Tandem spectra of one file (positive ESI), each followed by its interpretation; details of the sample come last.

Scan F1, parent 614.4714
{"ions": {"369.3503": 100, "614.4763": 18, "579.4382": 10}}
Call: Likely formula C38H60O5 ([M+NH4]+, ion C38H64NO5+). Likely class: Steroids and steroid derivatives. Observed at 305 s.
Peaks: 369.3503 C27H45+; 579.4382 C38H59O4+; 614.4763 C38H64NO5+ precursor

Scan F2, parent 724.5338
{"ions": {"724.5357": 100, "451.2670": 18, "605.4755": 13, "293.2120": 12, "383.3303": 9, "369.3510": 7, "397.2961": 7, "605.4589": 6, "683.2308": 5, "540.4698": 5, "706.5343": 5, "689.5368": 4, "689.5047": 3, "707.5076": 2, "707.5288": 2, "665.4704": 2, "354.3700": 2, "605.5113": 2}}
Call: Mass differences fit H2O + NH3 to 689.5047. Formula candidates: C38H80NO7P2+ (score 0.08, explains 85%). Observed at 312 s.

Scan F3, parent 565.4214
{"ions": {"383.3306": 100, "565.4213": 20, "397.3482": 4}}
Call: Formula candidates: C37H57O4+ (score 0.39, explains 72%). Observed at 314 s.

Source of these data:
Organism or sample type: Rattus norvegicus
Study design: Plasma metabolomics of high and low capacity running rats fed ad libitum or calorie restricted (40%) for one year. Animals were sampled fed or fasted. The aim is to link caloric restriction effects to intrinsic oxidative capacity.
Material: plasma
Genotype: high capacity runner
Feeding state: Fed
Treatment: ad libitum feeding
Method: reversed phase LC-QTOF
Time: 52 weeks of diet
Study: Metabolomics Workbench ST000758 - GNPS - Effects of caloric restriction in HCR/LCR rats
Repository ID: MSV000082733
